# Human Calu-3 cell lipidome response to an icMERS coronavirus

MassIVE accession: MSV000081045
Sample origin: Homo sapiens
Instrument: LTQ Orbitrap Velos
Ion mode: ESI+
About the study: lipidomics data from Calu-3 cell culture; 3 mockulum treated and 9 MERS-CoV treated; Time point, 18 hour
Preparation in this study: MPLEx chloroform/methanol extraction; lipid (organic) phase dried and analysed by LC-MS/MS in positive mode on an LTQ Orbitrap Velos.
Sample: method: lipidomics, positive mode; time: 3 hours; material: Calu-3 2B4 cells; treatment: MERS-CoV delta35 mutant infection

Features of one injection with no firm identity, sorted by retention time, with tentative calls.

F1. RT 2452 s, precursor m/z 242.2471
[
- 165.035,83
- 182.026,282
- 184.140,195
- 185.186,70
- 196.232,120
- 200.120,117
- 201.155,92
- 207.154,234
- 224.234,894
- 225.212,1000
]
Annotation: Ion formula probably C15H32NO+. A better scan would help confirm this. Much of the strong signal is not assigned to this ion.

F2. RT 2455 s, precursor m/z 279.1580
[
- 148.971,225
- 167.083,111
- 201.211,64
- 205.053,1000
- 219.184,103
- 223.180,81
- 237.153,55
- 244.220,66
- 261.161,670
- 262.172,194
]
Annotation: Ion formula probably C16H23O4+. A better scan would help confirm this. Much of the strong signal is not assigned to this ion.

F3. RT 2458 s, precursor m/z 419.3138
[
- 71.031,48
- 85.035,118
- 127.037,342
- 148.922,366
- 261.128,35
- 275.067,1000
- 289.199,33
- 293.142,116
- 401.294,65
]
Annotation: Ion formula C26H43O4+; adduct and structure open. A better scan would help confirm this. Much of the strong signal is not assigned to this ion.

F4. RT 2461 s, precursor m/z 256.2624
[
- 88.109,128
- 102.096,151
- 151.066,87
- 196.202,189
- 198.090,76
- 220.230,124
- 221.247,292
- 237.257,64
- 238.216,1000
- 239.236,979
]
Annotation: Ion formula probably C16H34NO+. Much of the strong signal is not assigned to this ion.

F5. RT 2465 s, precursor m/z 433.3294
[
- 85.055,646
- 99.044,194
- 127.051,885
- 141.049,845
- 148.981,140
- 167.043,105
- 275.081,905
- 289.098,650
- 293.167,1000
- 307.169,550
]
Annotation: Ion formula probably C27H45O4+. A better scan would help confirm this. Much of the strong signal is not assigned to this ion.

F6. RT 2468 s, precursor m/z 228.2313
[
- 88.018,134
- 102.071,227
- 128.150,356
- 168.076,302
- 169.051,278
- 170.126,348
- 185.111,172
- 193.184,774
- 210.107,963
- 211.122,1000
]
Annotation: Ion formula probably C14H30NO+. A better scan would help confirm this. Much of the strong signal is not assigned to this ion.

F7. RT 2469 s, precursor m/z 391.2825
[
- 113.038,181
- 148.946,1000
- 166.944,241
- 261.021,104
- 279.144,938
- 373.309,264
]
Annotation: Ion formula probably C24H39O4+. Much of the strong signal is not assigned to this ion.

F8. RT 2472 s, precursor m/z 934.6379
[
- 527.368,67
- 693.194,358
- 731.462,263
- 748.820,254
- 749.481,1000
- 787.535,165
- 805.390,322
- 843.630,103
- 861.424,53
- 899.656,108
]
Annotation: Ion formula probably C56H88NO10+. A better scan would help confirm this.

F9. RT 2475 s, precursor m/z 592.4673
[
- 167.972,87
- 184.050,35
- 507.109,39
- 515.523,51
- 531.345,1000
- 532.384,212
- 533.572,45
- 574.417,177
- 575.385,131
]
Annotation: Ion formula C32H67NO6P+; adduct and structure open. A better scan would help confirm this. Much of the strong signal is not assigned to this ion.

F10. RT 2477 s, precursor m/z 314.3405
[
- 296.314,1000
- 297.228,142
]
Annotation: Ion formula probably C20H44NO+. A better scan would help confirm this. Much of the strong signal is not assigned to this ion.

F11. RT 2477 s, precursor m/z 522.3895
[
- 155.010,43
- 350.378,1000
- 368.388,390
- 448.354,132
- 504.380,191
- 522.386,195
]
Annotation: A weak lead: LPE O-22:1, C27H56NO6P, [M+H]+.
Peak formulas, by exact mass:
- 155.010 C3H8O5P+
- 350.378 C24H48N+
- 368.388 C24H50NO+
- 448.354 C24H51NO4P+
- 504.380 C27H55NO5P+
- 522.386 precursor

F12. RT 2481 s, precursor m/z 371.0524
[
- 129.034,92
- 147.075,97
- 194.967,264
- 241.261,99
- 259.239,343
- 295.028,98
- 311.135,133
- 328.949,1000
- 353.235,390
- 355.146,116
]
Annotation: Likely metal adduct ion. A better scan would help confirm this.

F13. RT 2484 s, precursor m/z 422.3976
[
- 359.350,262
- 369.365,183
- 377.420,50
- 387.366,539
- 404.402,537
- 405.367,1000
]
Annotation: Ion formula probably C27H52NO2+. A better scan would help confirm this.

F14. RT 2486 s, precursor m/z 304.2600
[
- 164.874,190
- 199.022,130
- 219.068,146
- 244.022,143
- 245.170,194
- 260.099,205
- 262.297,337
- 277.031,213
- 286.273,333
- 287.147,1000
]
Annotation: Ion formula C18H35NNaO+; adduct and structure open. This ion alone may not settle the call. Much of the strong signal is not assigned to this ion.

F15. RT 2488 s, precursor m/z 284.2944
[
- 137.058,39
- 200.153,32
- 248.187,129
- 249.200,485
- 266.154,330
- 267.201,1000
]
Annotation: Ion formula probably C18H38NO+. A better scan would help confirm this. Much of the strong signal is not assigned to this ion.

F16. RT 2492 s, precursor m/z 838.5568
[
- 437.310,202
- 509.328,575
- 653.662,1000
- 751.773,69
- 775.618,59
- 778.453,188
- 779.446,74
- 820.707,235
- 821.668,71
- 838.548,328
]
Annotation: Ion formula probably C46H81NO10P+. A better scan would help confirm this. Much of the strong signal is not assigned to this ion.

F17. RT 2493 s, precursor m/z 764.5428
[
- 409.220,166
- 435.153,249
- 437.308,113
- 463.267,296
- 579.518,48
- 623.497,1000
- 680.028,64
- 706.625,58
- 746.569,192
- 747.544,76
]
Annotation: Ion formula probably C40H79NO10P+. A better scan would help confirm this.

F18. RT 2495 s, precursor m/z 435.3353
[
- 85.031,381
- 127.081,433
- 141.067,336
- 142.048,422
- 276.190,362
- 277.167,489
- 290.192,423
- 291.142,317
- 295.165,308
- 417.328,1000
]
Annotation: Ion formula probably C29H43N2O+. Much of the strong signal is not assigned to this ion.

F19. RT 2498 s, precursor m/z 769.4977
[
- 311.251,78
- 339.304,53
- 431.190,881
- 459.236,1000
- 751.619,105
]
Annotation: Ion formula probably C40H75NaO10P+.
Peak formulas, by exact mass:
- 339.304 C25H39+
- 459.236 C19H40O10P+

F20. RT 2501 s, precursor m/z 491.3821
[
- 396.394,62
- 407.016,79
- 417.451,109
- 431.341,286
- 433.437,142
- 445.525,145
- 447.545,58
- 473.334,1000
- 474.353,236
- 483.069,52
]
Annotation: Ion formula probably C29H51N2O4+. A better scan would help confirm this.

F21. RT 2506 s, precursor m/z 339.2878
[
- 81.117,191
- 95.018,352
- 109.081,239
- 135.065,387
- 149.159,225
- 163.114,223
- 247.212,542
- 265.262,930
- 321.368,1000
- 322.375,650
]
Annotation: Ion formula C21H39O3+; adduct and structure open. A better scan would help confirm this. Much of the strong signal is not assigned to this ion.

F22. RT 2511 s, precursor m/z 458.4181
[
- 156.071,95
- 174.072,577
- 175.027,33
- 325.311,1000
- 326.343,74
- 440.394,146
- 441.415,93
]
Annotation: Ion formula probably C27H56NO4+.
Peak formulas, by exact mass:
- 325.311 C21H41O2+

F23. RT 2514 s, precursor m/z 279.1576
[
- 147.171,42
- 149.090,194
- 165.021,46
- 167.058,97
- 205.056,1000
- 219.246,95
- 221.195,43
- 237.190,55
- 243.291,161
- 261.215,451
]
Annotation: Ion formula C16H23O4+; adduct and structure open. A better scan would help confirm this. Much of the strong signal is not assigned to this ion.

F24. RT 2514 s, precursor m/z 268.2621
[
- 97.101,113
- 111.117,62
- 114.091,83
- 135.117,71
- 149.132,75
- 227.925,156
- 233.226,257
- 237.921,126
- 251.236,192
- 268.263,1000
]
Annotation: Probably FA 17:1 amide, C17H33NO, as [M+H]+.
Peak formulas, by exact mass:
- 97.101 C7H13+
- 111.117 C8H15+
- 114.091 C6H12NO+
- 135.117 C10H15+
- 233.226 C17H29+
- 251.236 C17H31O+
- 268.263 precursor

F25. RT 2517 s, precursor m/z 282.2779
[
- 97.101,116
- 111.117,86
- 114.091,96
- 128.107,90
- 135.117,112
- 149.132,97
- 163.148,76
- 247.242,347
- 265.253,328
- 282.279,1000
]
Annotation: A weak lead: FA 18:1 amide, C18H35NO, [M+H]+.
Peak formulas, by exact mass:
- 97.101 C7H13+
- 111.117 C8H15+
- 114.091 C6H12NO+
- 128.107 C7H14NO+
- 135.117 C10H15+
- 149.132 C11H17+
- 247.242 C18H31+
- 265.253 C18H33O+
- 282.279 precursor

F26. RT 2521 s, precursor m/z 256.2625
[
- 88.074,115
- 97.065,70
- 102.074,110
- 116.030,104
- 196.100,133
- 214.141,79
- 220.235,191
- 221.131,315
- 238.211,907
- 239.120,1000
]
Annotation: Ion formula probably C16H34NO+. A better scan would help confirm this. Much of the strong signal is not assigned to this ion.

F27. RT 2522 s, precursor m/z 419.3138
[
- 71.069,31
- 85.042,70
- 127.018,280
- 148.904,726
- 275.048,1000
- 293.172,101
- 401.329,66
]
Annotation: Ion formula C26H43O4+; adduct and structure open. A better scan would help confirm this. Much of the strong signal is not assigned to this ion.

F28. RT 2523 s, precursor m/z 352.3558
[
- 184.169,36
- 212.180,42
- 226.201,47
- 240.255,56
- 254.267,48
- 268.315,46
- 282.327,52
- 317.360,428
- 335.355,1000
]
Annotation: Ion formula probably C23H46NO+.

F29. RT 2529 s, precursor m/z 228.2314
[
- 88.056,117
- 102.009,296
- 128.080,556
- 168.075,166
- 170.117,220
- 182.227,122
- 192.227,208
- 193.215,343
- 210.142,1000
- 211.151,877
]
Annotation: Ion formula probably C14H30NO+. A better scan would help confirm this. Much of the strong signal is not assigned to this ion.

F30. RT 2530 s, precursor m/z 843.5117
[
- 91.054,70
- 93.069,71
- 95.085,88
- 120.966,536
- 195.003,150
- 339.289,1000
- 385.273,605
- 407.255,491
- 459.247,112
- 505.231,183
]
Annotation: Ion formula probably C46H77NaO10P+.
Peak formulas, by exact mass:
- 91.054 C7H7+
- 93.069 C7H9+
- 95.085 C7H11+
- 195.003 C3H9NaO6P+
- 339.289 C21H39O3+
- 385.273 C25H37O3+
- 459.247 C21H41NaO7P+
- 505.231 C25H39NaO7P+
